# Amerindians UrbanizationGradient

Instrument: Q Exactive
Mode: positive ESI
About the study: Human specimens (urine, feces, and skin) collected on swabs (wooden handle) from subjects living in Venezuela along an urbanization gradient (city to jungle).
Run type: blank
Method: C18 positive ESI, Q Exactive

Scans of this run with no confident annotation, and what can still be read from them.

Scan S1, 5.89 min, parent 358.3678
57.0705/29 (C4H9+)
62.0606/7
67.0549/18 (C5H7+)
69.0703/9 (C5H9+)
70.0654/33
71.0859/27 (C5H11+)
72.0812/9
81.0703/36 (C6H9+)
83.0857/21 (C6H11+)
88.0759/79
93.0700/9 (C7H9+)
95.0857/35 (C7H11+)
97.1015/8 (C7H13+)
101.0598/8 (C5H9O2+)
102.0915/21
105.0697/18
106.0864/58
107.0856/24 (C8H11+)
109.1016/41 (C8H13+)
119.0856/19
121.1012/24
133.1013/8
135.1171/29
147.1172/22
149.1329/26 (C11H17+)
161.1327/20
175.1488/9
201.1637/8
203.1798/7
215.1797/18
221.1540/20
247.1692/10
261.1850/7
314.3406/7 (C20H44NO+ (loss of C2H4O))
340.3584/60 (C22H46NO+ (loss of H2O))
358.3687/1000 (C22H48NO2+ (precursor))
What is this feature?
The ion is C22H48NO2+. This scan alone may not settle the call. (p = 0.94)

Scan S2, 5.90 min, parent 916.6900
55.0549/161 (C4H7+)
57.0341/242 (C3H5O+)
59.0496/211 (C3H7O+)
67.0547/429 (C5H7+)
69.0703/211 (C5H9+)
79.0547/201 (C6H7+)
81.0702/742 (C6H9+)
83.0858/195 (C6H11+)
91.0546/158 (C7H7+)
93.0701/382 (C7H9+)
95.0857/819 (C7H11+)
97.1013/187 (C7H13+)
105.0699/211 (C8H9+)
107.0857/299 (C8H11+)
109.1013/413 (C8H13+)
119.0857/181 (C9H11+)
121.1013/343
123.1169/193 (C9H15+)
125.0963/190 (C8H13O+)
131.0858/143 (C10H11+)
133.1017/289
135.1167/310
145.1015/146 (C11H13+)
147.1166/269
149.1328/188 (C11H17+)
151.1121/141 (C10H15O+)
159.1174/149 (C12H15+)
161.1328/224 (C12H17+)
173.1330/161 (C13H17+)
189.1125/182 (C9H17O4+)
277.2161/1000 (C18H29O2+)
279.2320/288 (C18H31O2+)
295.2263/238 (C18H31O3+)
310.2376/436 (C18H32NO3+)
328.2481/667 (C18H34NO4+)
447.3480/141 (C28H47O4+)
Best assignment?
Tentative composition C47H98NO15+. Another ion of the same compound would help confirm this. (p = 0.55)

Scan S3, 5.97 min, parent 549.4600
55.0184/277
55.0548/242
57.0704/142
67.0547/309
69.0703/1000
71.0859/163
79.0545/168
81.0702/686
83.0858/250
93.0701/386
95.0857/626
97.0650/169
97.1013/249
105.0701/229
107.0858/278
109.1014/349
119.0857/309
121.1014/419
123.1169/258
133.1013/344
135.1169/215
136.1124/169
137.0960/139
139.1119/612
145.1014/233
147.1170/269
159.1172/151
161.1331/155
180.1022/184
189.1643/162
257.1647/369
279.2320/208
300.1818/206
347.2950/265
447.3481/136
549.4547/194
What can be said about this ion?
Low-mass fragments fit 161.1331 C12H17+, 159.1172 C12H15+, 145.1014 C11H13+, 136.1124 C9H14N+, 123.1169 C9H15+, 119.0857 C9H11+, 109.1014 C8H13+, 107.0858 C8H11+, 105.0701 C8H9+, 97.1013 C7H13+, 95.0857 C7H11+, 93.0701 C7H9+, 83.0858 C6H11+, 81.0702 C6H9+, 79.0545 C6H7+, 71.0859 C5H11+, 69.0703 C5H9+, 67.0547 C5H7+, 57.0704 C4H9+, 55.0548 C4H7+, 55.0184 C3H3O+. Candidate ion formulas, none certain: C33H61N2O4+, score 0.25. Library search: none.

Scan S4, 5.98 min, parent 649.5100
55.0549/238 (C4H7+)
67.0547/636 (C5H7+)
69.0703/358 (C5H9+)
71.0859/302 (C5H11+)
79.0545/259 (C6H7+)
81.0702/1000 (C6H9+)
83.0857/350 (C6H11+)
91.0543/165 (C7H7+)
93.0701/455 (C7H9+)
95.0857/924 (C7H11+)
97.1014/312 (C7H13+)
99.0806/142 (C6H11O+)
105.0700/273 (C8H9+)
107.0856/458 (C8H11+)
109.1014/585 (C8H13+)
119.0855/318 (C9H11+)
121.1015/440
123.1170/304 (C9H15+)
125.0962/221 (C8H13O+)
131.0858/259 (C10H11+)
133.1015/352
135.0806/161 (C9H11O+)
135.1169/353
137.1328/182 (C10H17+)
145.1010/172 (C11H13+)
147.1173/262
149.1324/226 (C11H17+)
159.1169/198 (C12H15+)
161.1326/179 (C12H17+)
173.1328/214 (C13H17+)
184.0737/182 (C9H12O4+•)
264.2688/202 (C18H34N+)
279.2309/175 (C18H31O2+)
447.3470/152 (C28H47O4+)
521.4363/192 (C36H57O2+)
539.4476/228 (C36H59O3+)
Annotation?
Tentative composition C38H69N2O6+. This scan alone may not settle the call. (p = 0.70).
Possible structures for C38H65NO6 [M+NH4]+ (probability): 23% CCCCCCCCCCCC(=O)OC1CCC2(C)C(CCC3C2CC(O)C2(C)C(C(C)CCC(=O)NCC(=O)O)CCC32)C1 | 77% none of these

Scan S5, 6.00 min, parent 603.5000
55.0184/148 (C3H3O+)
55.0548/169 (C4H7+)
67.0547/496 (C5H7+)
69.0703/511 (C5H9+)
71.0860/184 (C5H11+)
79.0547/155 (C6H7+)
81.0702/986 (C6H9+)
83.0859/268 (C6H11+)
93.0700/339 (C7H9+)
95.0857/1000 (C7H11+)
97.1014/186 (C7H13+)
99.0807/121 (C6H11O+)
105.0700/178 (C8H9+)
107.0857/297 (C8H11+)
109.1014/505 (C8H13+)
119.0857/247 (C9H11+)
121.1014/290
123.1170/277 (C9H15+)
131.0857/163 (C10H11+)
133.1014/197
135.1170/245
137.1329/185 (C10H17+)
139.1120/271 (C9H15O+)
145.1017/211 (C11H13+)
147.1172/249
149.1329/178 (C11H17+)
159.1174/175 (C12H15+)
161.1329/160 (C12H17+)
173.1325/213 (C13H17+)
187.1479/167 (C14H19+)
261.2209/116 (C18H29O+)
279.2320/202 (C18H31O2+)
307.2628/120 (C20H35O2+)
447.3409/115
489.3966/228 (C31H53O4+)
603.5041/113 (C38H67O5+ (precursor))
Annotation?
Tentative composition C38H67O5+. (p = 0.78)

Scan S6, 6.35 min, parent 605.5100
55.0548/183 (C4H7+)
59.0497/268 (C3H7O+)
67.0546/459 (C5H7+)
69.0703/594 (C5H9+)
71.0859/135 (C5H11+)
79.0544/141 (C6H7+)
81.0701/1000 (C6H9+)
83.0858/439 (C6H11+)
87.0442/189 (C4H7O2+)
93.0701/337 (C7H9+)
95.0857/868 (C7H11+)
96.0890/140
97.1013/327 (C7H13+)
105.0699/209 (C8H9+)
107.0856/336 (C8H11+)
109.1013/511 (C8H13+)
119.0855/339 (C9H11+)
121.1013/395
123.1169/334 (C9H15+)
125.0963/195 (C8H13O+)
133.1011/239
135.1168/253
137.1325/175 (C10H17+)
139.1118/337 (C9H15O+)
147.1170/340
149.1327/196 (C11H17+)
161.1327/173 (C12H17+)
163.1481/119 (C12H19+)
165.1277/191 (C11H17O+)
175.1481/127 (C13H19+)
263.2363/144
279.2324/221 (C18H31O2+)
447.3477/129 (C26H48NaO4+)
490.3987/132
587.5001/313 (C36H68NaO4+ (loss of H2O))
605.5090/183 (C36H70NaO5+ (precursor))
Annotation?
Tentative composition C36H70NaO5+.

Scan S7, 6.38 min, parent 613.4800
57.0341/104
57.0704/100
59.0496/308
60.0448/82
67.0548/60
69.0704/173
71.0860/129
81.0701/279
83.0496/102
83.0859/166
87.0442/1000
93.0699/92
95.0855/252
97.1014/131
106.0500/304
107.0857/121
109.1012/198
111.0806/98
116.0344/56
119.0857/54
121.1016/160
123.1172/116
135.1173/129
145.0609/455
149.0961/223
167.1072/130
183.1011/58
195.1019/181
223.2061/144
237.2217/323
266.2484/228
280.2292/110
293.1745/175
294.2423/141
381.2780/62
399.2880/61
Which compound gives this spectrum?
Candidate ion formulas, none certain: C34H65N2O7+, score 0.51. Top candidate: [M+H]+ of C34H64N2O7. Assuming C34H65N2O7+: assigned ions: 399.2880 C21H39N2O5+, 294.2423 C18H32NO2+, 293.1745 C17H25O4+, 280.2292 C17H30NO2+, 266.2484 C17H32NO+, 237.2217 C16H29O+, 223.2061 C15H27O+, 195.1019 C11H15O3+, 183.1011 C10H15O3+, 167.1072 C10H15O2+, 149.0961 C10H13O+, 145.0609 C5H9N2O3+, 123.1172 C9H15+, 119.0857 C9H11+, 116.0344 C4H6NO3+, 111.0806 C7H11O+, 109.1012 C8H13+, 107.0857 C8H11+, 106.0500 C3H8NO3+, 97.1014 C7H13+, 95.0855 C7H11+, 93.0699 C7H9+, 87.0442 C4H7O2+, 83.0859 C6H11+, 83.0496 C5H7O+, 81.0701 C6H9+, 71.0860 C5H11+, 69.0704 C5H9+, 67.0548 C5H7+, 60.0448 C2H6NO+, 59.0496 C3H7O+, 57.0704 C4H9+, 57.0341 C3H5O+. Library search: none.

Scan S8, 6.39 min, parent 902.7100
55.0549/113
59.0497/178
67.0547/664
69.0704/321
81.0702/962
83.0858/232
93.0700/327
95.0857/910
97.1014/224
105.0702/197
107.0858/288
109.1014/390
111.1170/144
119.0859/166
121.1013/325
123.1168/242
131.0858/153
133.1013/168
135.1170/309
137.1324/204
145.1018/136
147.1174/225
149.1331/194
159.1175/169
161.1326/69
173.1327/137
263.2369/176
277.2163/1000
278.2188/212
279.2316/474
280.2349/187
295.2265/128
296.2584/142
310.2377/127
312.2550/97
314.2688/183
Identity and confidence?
Low-mass fragments fit 173.1327 C13H17+, 161.1326 C12H17+, 159.1175 C12H15+, 149.1331 C11H17+, 145.1018 C11H13+, 137.1324 C10H17+, 131.0858 C10H11+, 123.1168 C9H15+, 119.0859 C9H11+, 111.1170 C8H15+, 109.1014 C8H13+, 107.0858 C8H11+, 105.0702 C8H9+, 97.1014 C7H13+, 95.0857 C7H11+, 93.0700 C7H9+, 83.0858 C6H11+, 81.0702 C6H9+, 69.0704 C5H9+, 67.0547 C5H7+, 59.0497 C3H7O+, 55.0549 C4H7+. No confident formula. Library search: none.

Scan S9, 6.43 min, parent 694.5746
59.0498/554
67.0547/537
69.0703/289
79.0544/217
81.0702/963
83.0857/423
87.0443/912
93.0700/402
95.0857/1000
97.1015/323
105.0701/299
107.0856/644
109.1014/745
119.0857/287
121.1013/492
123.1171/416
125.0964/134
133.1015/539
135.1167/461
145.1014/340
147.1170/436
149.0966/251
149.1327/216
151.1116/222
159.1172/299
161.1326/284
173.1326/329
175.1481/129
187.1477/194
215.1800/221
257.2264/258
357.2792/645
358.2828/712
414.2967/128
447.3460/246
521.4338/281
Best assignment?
Low-mass fragments fit 173.1326 C13H17+, 161.1326 C12H17+, 159.1172 C12H15+, 149.1327 C11H17+, 149.0966 C10H13O+, 145.1014 C11H13+, 123.1171 C9H15+, 119.0857 C9H11+, 109.1014 C8H13+, 107.0856 C8H11+, 105.0701 C8H9+, 97.1015 C7H13+, 95.0857 C7H11+, 93.0700 C7H9+, 87.0443 C4H7O2+, 83.0857 C6H11+, 81.0702 C6H9+, 79.0544 C6H7+, 69.0703 C5H9+, 67.0547 C5H7+, 59.0498 C3H7O+. Candidate ion formulas, none certain: C45H76NO4+, score 0.30. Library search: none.

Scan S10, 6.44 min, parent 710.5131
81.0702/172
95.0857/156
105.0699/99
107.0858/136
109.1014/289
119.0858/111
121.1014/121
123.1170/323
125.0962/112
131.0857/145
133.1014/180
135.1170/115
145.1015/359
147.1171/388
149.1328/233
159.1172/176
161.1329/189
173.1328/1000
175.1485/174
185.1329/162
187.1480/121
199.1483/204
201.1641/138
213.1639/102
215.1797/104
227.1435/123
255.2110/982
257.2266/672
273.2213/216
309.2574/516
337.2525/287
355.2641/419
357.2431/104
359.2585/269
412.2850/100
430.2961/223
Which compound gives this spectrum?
Low-mass fragments fit 173.1328 C13H17+, 161.1329 C12H17+, 159.1172 C12H15+, 149.1328 C11H17+, 145.1015 C11H13+, 131.0857 C10H11+, 123.1170 C9H15+, 119.0858 C9H11+, 109.1014 C8H13+, 107.0858 C8H11+, 105.0699 C8H9+, 95.0857 C7H11+, 81.0702 C6H9+. Candidate ion formulas, none certain: C40H73NO7P+, score 0.46. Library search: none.

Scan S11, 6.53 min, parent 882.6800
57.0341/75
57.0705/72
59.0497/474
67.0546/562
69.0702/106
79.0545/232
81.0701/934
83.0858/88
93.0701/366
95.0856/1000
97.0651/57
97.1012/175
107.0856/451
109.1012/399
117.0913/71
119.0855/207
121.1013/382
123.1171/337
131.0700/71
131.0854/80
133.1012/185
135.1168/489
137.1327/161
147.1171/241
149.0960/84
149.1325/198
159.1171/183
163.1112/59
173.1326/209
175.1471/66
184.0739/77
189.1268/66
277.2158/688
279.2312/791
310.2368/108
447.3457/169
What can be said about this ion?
Low-mass fragments fit 173.1326 C13H17+, 159.1171 C12H15+, 149.1325 C11H17+, 137.1327 C10H17+, 131.0854 C10H11+, 123.1171 C9H15+, 119.0855 C9H11+, 109.1012 C8H13+, 107.0856 C8H11+, 97.1012 C7H13+, 95.0856 C7H11+, 93.0701 C7H9+, 83.0858 C6H11+, 81.0701 C6H9+, 79.0545 C6H7+, 69.0702 C5H9+, 67.0546 C5H7+, 59.0497 C3H7O+, 57.0705 C4H9+, 57.0341 C3H5O+. No confident formula. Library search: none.

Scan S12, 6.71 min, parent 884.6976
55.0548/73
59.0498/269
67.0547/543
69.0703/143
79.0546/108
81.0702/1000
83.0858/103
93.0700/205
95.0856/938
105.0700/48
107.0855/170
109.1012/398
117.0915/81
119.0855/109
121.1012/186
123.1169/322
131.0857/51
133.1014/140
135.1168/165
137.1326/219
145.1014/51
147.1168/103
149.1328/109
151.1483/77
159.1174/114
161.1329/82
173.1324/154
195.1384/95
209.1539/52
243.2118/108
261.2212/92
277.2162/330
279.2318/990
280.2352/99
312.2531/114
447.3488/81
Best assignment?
Low-mass fragments fit 173.1324 C13H17+, 161.1329 C12H17+, 159.1174 C12H15+, 151.1483 C11H19+, 149.1328 C11H17+, 145.1014 C11H13+, 137.1326 C10H17+, 131.0857 C10H11+, 123.1169 C9H15+, 119.0855 C9H11+, 117.0915 C6H13O2+, 109.1012 C8H13+, 107.0855 C8H11+, 95.0856 C7H11+, 93.0700 C7H9+, 83.0858 C6H11+, 81.0702 C6H9+, 79.0546 C6H7+, 69.0703 C5H9+, 67.0547 C5H7+, 59.0498 C3H7O+, 55.0548 C4H7+. No confident formula. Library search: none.

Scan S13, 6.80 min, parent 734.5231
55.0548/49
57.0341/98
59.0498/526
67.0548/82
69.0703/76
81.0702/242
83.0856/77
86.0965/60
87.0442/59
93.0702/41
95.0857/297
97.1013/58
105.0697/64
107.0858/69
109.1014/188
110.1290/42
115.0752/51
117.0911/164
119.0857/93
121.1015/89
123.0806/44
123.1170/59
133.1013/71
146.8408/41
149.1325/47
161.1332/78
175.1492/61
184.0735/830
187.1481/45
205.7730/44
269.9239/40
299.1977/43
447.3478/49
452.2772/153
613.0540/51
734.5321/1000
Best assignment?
Low-mass fragments fit 161.1332 C12H17+, 149.1325 C11H17+, 123.1170 C9H15+, 119.0857 C9H11+, 109.1014 C8H13+, 107.0858 C8H11+, 105.0697 C8H9+, 97.1013 C7H13+, 95.0857 C7H11+, 87.0442 C4H7O2+, 86.0965 C5H12N+, 83.0856 C6H11+, 81.0702 C6H9+, 69.0703 C5H9+, 67.0548 C5H7+, 59.0498 C3H7O+, 57.0341 C3H5O+, 55.0548 C4H7+. No confident formula. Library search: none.

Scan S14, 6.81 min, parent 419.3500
141.0549/40
151.0760/103 (C9H11O2+)
152.0791/69
153.0549/1000 (C8H9O3+)
153.0807/32
154.0580/38
295.1441/35
419.3511/351 (C27H47O3+ (precursor))
What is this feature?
Ion C27H47O3+, likely [M+H]+ of C27H46O3; structure open. (p = 0.88).
Possible structures for C27H46O3 [M+H]+ (probability): 8% CCCCCCCCCCCCCCCCCCCCC1=CC(=O)C=C(OC)C1=O (in silico) | 4% COc1c(O)cc(O)cc1CCC(C)CCCC(C)CCCC(C)CCC=C(C)C | 88% none of these

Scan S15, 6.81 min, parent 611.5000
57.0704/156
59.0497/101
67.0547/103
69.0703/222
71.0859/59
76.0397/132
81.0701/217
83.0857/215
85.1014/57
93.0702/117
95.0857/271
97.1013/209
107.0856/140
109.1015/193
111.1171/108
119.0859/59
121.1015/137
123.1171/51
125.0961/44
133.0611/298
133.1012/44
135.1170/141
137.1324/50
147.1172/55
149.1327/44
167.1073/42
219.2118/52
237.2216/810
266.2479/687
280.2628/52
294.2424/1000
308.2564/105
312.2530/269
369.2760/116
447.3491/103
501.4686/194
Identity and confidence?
Low-mass fragments fit 123.1171 C9H15+, 119.0859 C9H11+, 111.1171 C8H15+, 109.1015 C8H13+, 107.0856 C8H11+, 97.1013 C7H13+, 95.0857 C7H11+, 93.0702 C7H9+, 85.1014 C6H13+, 83.0857 C6H11+, 81.0701 C6H9+, 76.0397 C2H6NO2+, 71.0859 C5H11+, 69.0703 C5H9+, 67.0547 C5H7+, 59.0497 C3H7O+, 57.0704 C4H9+. Candidate ion formulas, none certain: C35H67N2O6+, score 0.16. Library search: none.

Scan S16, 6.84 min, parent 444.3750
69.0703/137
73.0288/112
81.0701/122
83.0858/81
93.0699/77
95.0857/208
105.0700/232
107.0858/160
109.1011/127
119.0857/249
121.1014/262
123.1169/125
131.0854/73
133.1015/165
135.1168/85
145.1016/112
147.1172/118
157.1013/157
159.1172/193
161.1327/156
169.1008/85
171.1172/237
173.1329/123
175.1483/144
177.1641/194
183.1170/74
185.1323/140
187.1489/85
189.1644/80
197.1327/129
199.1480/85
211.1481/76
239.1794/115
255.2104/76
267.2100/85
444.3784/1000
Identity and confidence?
Low-mass fragments fit 173.1329 C13H17+, 171.1172 C13H15+, 169.1008 C13H13+, 161.1327 C12H17+, 159.1172 C12H15+, 157.1013 C12H13+, 145.1016 C11H13+, 131.0854 C10H11+, 123.1169 C9H15+, 119.0857 C9H11+, 109.1011 C8H13+, 107.0858 C8H11+, 105.0700 C8H9+, 95.0857 C7H11+, 93.0699 C7H9+, 83.0858 C6H11+, 81.0701 C6H9+, 73.0288 C3H5O2+, 69.0703 C5H9+. No confident formula. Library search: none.
